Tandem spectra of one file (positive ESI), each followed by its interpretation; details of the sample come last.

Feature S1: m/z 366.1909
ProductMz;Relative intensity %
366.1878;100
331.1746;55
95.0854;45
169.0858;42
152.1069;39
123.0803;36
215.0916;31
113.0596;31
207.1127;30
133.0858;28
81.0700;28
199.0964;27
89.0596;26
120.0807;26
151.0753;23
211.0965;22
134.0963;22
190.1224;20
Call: Small ions: 134.0963 C9H12N+, 120.0807 C8H10N+, 95.0854 C7H11+, 89.0596 C4H9O2+, 81.0700 C6H9+. Possible markers: 120.0807 (phenylalanine immonium), 89.0596 (polyethylene glycol unit). No formula scored well. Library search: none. Elutes at 2.6 min.

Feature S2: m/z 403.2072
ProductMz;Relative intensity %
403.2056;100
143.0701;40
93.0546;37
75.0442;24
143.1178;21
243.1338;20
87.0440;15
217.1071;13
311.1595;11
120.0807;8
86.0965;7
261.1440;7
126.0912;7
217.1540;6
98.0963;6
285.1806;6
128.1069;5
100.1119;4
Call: Small ions: 120.0807 C8H10N+, 100.1119 C6H14N+, 98.0963 C6H12N+, 93.0546 C3H9O3+, 87.0440 C4H7O2+, 86.0965 C5H12N+, 75.0442 C3H7O2+. Possible markers: 120.0807 (phenylalanine immonium), 86.0965 (leucine or isoleucine immonium). Formula candidates: C18H31N2O8+ (100% of fragment height). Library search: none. Elutes at 2.7 min.

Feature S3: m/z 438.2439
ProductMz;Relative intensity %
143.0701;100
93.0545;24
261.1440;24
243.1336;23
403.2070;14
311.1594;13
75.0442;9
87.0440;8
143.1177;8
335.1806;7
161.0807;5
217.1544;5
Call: Losses from the precursor: H2O + NH3 to 403.2070. Small ions: 93.0545 C3H9O3+, 87.0440 C4H7O2+, 75.0442 C3H7O2+. No formula scored well. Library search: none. Elutes at 2.6 min.

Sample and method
Organism: Homo sapiens
Mass spectrometer: Q Exactive
Study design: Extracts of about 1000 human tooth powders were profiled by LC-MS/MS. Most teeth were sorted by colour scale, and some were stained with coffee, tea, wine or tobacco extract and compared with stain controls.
Clinical group: no disease reported
Method: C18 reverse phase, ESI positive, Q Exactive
Extract: methanol-water (1:1)
Material: tooth powder
Data set: phase2 1000 teeth
Accession: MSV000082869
